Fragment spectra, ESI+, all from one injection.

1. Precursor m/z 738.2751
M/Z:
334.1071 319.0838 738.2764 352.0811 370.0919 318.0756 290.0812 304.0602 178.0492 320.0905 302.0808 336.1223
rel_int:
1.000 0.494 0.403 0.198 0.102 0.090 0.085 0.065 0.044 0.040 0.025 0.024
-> Tentative formulas, best first: C38H44NO14+, score 0.37. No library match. Collision energy 27.5.

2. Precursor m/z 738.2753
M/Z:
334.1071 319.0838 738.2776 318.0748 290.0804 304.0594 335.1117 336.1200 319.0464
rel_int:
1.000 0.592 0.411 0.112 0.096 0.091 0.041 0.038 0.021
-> Tentative formulas, best first: C38H44NO14+, score 0.50. Under C38H44NO14+: main product ions: 334.1071 C20H16NO4+, 304.0594 C18H10NO4+, 290.0804 C18H12NO3+. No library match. Collision energy 27.5.

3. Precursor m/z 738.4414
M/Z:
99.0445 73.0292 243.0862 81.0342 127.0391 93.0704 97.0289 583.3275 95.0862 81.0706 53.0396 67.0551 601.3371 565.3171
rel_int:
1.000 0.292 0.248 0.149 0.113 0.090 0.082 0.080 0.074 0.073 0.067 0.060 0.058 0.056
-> Ion C39H64NO12+, likely [M+NH4]+ of C39H60O12; structure open. Confidence 0.78. Collision energy 27.5.
Assigned peaks: 243.0862 = C11H15O6+; 127.0391 = C6H7O3+; 99.0445 = C5H7O2+; 97.0289 = C5H5O2+; 95.0862 = C7H11+; 93.0704 = C7H9+; 81.0706 = C6H9+; 81.0342 = C5H5O+; 73.0292 = C3H5O2+; 67.0551 = C5H7+; 53.0396 = C4H5+

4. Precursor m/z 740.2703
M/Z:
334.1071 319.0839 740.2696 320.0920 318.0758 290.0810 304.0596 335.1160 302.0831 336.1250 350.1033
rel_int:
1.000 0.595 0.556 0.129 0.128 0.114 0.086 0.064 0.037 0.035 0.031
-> Tentative formulas, best first: C27H47N3NaO19+, score 0.72. The first would be C27H47N3O19 as [M+Na]+. Under C27H47N3NaO19+: fragments: 334.1071 C20H16NO4+, 320.0920 C19H14NO4+, 318.0758 C19H12NO4+, 290.0810 C18H12NO3+. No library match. Collision energy 27.5.

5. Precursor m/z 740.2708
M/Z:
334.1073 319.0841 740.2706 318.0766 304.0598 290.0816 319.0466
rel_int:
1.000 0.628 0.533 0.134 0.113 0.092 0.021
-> Tentative formulas, best first: C41H42NO12+, score 0.52. The first would be C41H41NO12 as [M+H]+. Under C41H42NO12+: peaks explained: 334.1073 C20H16NO4+, 318.0766 C19H12NO4+, 304.0598 C18H10NO4+, 290.0816 C18H12NO3+. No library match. Collision energy 27.5.

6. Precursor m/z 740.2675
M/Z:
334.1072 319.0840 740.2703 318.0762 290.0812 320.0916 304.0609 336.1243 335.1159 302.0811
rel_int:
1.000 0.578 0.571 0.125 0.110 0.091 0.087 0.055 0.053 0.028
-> Tentative formulas, best first: C39H43NNaO12+, score 0.13. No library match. Collision energy 27.5.

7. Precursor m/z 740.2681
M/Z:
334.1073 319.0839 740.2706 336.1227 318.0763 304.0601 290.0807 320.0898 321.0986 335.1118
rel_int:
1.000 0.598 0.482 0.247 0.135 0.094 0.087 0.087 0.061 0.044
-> Tentative formulas, best first: C39H43NNaO12+, score 0.15. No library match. Collision energy 27.5.

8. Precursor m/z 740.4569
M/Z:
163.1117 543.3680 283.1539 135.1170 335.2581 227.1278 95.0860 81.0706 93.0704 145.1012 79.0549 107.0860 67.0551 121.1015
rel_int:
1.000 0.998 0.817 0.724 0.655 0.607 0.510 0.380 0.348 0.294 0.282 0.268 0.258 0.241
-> Tentative composition C39H66NO12+. Confidence 0.64. Collision energy 27.5.
Assigned peaks: 543.3680 = C33H51O6+; 335.2581 = C21H35O3+; 283.1539 = C15H23O5+; 227.1278 = C12H19O4+; 163.1117 = C11H15O+; 145.1012 = C11H13+; 135.1170 = C10H15+; 121.1015 = C9H13+; 107.0860 = C8H11+; 95.0860 = C7H11+; 93.0704 = C7H9+; 81.0706 = C6H9+; 79.0549 = C6H7+; 67.0551 = C5H7+

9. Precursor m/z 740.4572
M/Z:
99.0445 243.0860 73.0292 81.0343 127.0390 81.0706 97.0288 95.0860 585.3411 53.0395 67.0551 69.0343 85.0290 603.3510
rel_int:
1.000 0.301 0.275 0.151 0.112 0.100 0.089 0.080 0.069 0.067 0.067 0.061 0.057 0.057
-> Ion C39H66NO12+, likely [M+NH4]+ of C39H62O12; structure open. Confidence 0.81. Collision energy 27.5.
Assigned peaks: 243.0860 = C11H15O6+; 127.0390 = C6H7O3+; 99.0445 = C5H7O2+; 97.0288 = C5H5O2+; 95.0860 = C7H11+; 85.0290 = C4H5O2+; 81.0706 = C6H9+; 81.0343 = C5H5O+; 73.0292 = C3H5O2+; 69.0343 = C4H5O+; 67.0551 = C5H7+; 53.0395 = C4H5+

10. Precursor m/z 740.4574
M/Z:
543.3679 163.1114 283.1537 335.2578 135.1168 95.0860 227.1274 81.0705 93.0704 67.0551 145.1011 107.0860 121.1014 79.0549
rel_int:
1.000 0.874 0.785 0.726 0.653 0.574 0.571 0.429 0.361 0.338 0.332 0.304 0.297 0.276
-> Tentative composition C39H66NO12+. Confidence 0.64. Collision energy 27.5.
Assigned peaks: 543.3679 = C33H51O6+; 335.2578 = C21H35O3+; 283.1537 = C15H23O5+; 227.1274 = C12H19O4+; 163.1114 = C11H15O+; 145.1011 = C11H13+; 135.1168 = C10H15+; 121.1014 = C9H13+; 107.0860 = C8H11+; 95.0860 = C7H11+; 93.0704 = C7H9+; 81.0705 = C6H9+; 79.0549 = C6H7+; 67.0551 = C5H7+

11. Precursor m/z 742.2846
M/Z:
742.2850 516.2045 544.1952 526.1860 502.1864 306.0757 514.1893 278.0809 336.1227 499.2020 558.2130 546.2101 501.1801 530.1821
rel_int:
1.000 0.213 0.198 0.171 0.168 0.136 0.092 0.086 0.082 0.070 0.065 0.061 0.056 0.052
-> Tentative formulas, best first: C27H49N3NaO19+, score 0.18. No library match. Collision energy 27.5.

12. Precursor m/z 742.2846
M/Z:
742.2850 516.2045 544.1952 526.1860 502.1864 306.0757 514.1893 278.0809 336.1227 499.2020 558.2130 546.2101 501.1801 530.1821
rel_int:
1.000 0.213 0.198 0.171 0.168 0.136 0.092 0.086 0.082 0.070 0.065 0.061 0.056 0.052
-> Tentative formulas, best first: C27H49N3NaO19+, score 0.18. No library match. Collision energy 27.5.

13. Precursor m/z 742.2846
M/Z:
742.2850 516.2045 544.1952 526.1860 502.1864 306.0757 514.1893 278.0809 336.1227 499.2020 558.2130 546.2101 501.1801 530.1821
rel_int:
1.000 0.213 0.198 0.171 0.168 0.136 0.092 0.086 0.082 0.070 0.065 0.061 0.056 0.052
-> Tentative formulas, best first: C27H49N3NaO19+, score 0.18. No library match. Collision energy 27.5.

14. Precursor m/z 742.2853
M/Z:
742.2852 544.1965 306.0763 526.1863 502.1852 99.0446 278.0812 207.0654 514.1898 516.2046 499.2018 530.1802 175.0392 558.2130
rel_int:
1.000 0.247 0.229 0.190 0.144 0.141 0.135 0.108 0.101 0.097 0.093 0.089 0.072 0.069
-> Small ions: 99.0446 C5H7O2+. Tentative formulas, best first: C27H49N3NaO19+, score 0.17. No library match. Collision energy 27.5.

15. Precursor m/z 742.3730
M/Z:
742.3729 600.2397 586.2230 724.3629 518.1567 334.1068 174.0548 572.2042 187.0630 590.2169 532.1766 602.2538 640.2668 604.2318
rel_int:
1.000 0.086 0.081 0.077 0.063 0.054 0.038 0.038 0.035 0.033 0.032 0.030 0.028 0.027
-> Neutral losses: H2O to 724.3629. No confident formula. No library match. Collision energy 27.5.

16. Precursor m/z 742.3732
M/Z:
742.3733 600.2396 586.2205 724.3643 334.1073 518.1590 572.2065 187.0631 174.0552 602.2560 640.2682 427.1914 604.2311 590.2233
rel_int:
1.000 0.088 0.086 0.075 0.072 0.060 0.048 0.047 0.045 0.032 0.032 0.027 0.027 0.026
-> Neutral losses: H2O to 724.3643. Tentative formulas, best first: C47H52NO7+, score 0.84. The first would be C47H51NO7 as [M+H]+. Under C47H52NO7+: main product ions: 724.3643 C47H50NO6+, 640.2682 C41H38NO6+, 604.2311 C37H34NO7+, 602.2560 C38H36NO6+, 600.2396 C38H34NO6+, 586.2205 C37H32NO6+, 572.2065 C36H30NO6+, 518.1590 C32H24NO6+, 427.1914 C28H27O4+, 334.1073 C20H16NO4+, 174.0552 C10H8NO2+. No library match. Collision energy 27.5.

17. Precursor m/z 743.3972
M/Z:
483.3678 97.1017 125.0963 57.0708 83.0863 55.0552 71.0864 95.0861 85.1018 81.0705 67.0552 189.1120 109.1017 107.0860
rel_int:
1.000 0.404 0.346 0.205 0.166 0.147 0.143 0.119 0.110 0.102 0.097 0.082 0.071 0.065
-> Tentatively the lipid PI 25:1;O2 (C34H63O15P, [M+H]+). Confidence 0.65. Collision energy 27.5.
Assigned peaks: 483.3678 = C28H51O6+; 189.1120 = C9H17O4+; 125.0963 = C8H13O+; 109.1017 = C8H13+; 107.0860 = C8H11+; 97.1017 = C7H13+; 95.0861 = C7H11+; 85.1018 = C6H13+; 83.0863 = C6H11+; 81.0705 = C6H9+; 71.0864 = C5H11+; 67.0552 = C5H7+; 57.0708 = C4H9+; 55.0552 = C4H7+

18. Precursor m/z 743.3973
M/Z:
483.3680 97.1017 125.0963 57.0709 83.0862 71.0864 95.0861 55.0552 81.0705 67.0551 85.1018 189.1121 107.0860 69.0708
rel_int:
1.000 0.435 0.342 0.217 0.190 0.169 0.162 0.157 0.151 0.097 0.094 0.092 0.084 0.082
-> Tentatively the lipid PI 25:1;O2 (C34H63O15P, [M+H]+). Confidence 0.64. Collision energy 27.5.
Assigned peaks: 483.3680 = C28H51O6+; 189.1121 = C9H17O4+; 125.0963 = C8H13O+; 107.0860 = C8H11+; 97.1017 = C7H13+; 95.0861 = C7H11+; 85.1018 = C6H13+; 83.0862 = C6H11+; 81.0705 = C6H9+; 71.0864 = C5H11+; 69.0708 = C5H9+; 67.0551 = C5H7+; 57.0709 = C4H9+; 55.0552 = C4H7+

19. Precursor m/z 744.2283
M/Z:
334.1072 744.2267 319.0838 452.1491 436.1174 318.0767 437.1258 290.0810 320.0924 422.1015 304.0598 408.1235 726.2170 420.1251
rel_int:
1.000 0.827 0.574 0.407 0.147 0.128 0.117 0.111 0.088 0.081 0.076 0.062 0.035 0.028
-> Tentative formulas, best first: C39H38NO14+, score 0.80. The first would be C39H37NO14 as [M+H]+. Under C39H38NO14+: peaks explained: 452.1491 C28H22NO5+, 436.1174 C27H18NO5+, 422.1015 C26H16NO5+, 408.1235 C26H18NO4+, 334.1072 C20H16NO4+, 320.0924 C19H14NO4+, 318.0767 C19H12NO4+, 304.0598 C18H10NO4+, 290.0810 C18H12NO3+. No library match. Collision energy 27.5.

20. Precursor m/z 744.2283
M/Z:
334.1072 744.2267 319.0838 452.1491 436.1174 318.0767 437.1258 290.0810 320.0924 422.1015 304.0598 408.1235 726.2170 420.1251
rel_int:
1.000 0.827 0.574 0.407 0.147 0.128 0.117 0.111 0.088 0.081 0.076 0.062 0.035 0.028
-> Tentative formulas, best first: C39H38NO14+, score 0.80. The first would be C39H37NO14 as [M+H]+. Under C39H38NO14+: fragments: 452.1491 C28H22NO5+, 436.1174 C27H18NO5+, 422.1015 C26H16NO5+, 408.1235 C26H18NO4+, 334.1072 C20H16NO4+, 320.0924 C19H14NO4+, 318.0767 C19H12NO4+, 304.0598 C18H10NO4+, 290.0810 C18H12NO3+. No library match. Collision energy 27.5.

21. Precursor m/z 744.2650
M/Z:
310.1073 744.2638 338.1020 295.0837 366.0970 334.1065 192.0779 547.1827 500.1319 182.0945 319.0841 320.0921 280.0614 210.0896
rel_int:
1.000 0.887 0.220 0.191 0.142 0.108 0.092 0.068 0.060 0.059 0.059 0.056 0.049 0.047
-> Tentative formulas, best first: C40H42NO13+, score 0.51. The first would be C40H41NO13 as [M+H]+. Under C40H42NO13+: fragment formulas: 547.1827 C27H31O12+, 366.0970 C20H16NO6+, 338.1020 C19H16NO5+, 334.1065 C20H16NO4+, 320.0921 C19H14NO4+, 310.1073 C18H16NO4+, 280.0614 C16H10NO4+. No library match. Collision energy 27.5.

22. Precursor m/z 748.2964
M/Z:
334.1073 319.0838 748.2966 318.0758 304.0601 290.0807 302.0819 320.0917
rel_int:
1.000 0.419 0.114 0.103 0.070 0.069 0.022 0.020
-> Tentative formulas, best first: C40H46NO13+, score 0.51. The first would be C40H45NO13 as [M+H]+. Under C40H46NO13+: peaks explained: 334.1073 C20H16NO4+, 318.0758 C19H12NO4+, 304.0601 C18H10NO4+, 290.0807 C18H12NO3+. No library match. Collision energy 27.5.

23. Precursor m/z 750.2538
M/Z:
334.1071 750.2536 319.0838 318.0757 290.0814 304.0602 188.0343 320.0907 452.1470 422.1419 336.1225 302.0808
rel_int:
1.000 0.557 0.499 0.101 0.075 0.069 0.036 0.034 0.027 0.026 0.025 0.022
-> Tentative formulas, best first: C28H45N3NaO19+, score 0.31; C42H40NO12+, score 0.20. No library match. Collision energy 27.5.

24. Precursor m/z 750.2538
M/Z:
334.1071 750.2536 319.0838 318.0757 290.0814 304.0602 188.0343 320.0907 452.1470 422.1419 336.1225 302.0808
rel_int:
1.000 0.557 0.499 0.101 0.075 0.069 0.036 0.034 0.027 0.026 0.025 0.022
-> Tentative formulas, best first: C28H45N3NaO19+, score 0.31; C42H40NO12+, score 0.20. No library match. Collision energy 27.5.

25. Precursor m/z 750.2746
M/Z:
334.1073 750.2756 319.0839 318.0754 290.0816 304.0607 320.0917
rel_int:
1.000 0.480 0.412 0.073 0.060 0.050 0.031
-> Tentative formulas, best first: C39H44NO14+, score 0.38. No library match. Collision energy 27.5.

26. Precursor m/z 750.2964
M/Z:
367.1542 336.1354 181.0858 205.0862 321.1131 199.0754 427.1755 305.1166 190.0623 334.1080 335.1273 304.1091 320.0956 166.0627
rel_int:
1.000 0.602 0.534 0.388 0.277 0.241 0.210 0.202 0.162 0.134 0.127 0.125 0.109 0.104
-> Tentative formulas, best first: C36H48NO16+, score 0.68. The first would be C36H44O16 as [M+NH4]+. Under C36H48NO16+: main product ions: 427.1755 C24H27O7+, 367.1542 C22H23O5+, 335.1273 C21H19O4+, 334.1080 C20H16NO4+, 321.1131 C20H17O4+, 305.1166 C20H17O3+, 205.0862 C12H13O3+, 199.0754 C13H11O2+, 181.0858 C10H13O3+. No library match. Collision energy 27.5.

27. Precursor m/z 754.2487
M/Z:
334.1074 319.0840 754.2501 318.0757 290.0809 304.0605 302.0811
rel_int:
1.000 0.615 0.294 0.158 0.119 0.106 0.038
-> Tentative formulas, best first: C41H40NO13+, score 0.55. The first would be C41H39NO13 as [M+H]+. Under C41H40NO13+: peaks explained: 334.1074 C20H16NO4+, 318.0757 C19H12NO4+, 304.0605 C18H10NO4+, 290.0809 C18H12NO3+. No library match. Collision energy 27.5.

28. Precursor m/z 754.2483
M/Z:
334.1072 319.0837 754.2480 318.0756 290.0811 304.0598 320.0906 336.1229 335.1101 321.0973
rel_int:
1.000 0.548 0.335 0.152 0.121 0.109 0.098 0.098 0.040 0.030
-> Tentative formulas, best first: C41H40NO13+, score 0.25. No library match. Collision energy 27.5.

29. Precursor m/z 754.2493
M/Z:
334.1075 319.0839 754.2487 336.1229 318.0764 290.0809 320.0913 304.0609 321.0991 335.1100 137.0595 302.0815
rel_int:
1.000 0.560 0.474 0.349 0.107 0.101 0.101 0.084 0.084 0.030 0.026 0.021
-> Tentative formulas, best first: C41H40NO13+, score 0.56. The first would be C41H39NO13 as [M+H]+. Under C41H40NO13+: fragment formulas: 336.1229 C20H18NO4+, 334.1075 C20H16NO4+, 320.0913 C19H14NO4+, 318.0764 C19H12NO4+, 304.0609 C18H10NO4+, 290.0809 C18H12NO3+. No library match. Collision energy 27.5.

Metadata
Study organism: Coptis chinensis
Mass spectrometer: Q Exactive
Title: Reference metabolome of Coptis chinensis, several tissues, redundant spectra removed
